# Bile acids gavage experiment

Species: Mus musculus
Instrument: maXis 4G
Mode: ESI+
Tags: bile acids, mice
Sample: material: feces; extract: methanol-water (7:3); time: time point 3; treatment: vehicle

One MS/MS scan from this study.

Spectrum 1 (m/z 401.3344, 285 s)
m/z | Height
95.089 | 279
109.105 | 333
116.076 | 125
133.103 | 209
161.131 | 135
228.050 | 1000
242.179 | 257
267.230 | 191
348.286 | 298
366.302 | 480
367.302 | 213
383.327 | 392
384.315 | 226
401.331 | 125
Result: Ion formula probably C22H45N2O4+. Some main peaks are unassigned, so the spectrum may be mixed.
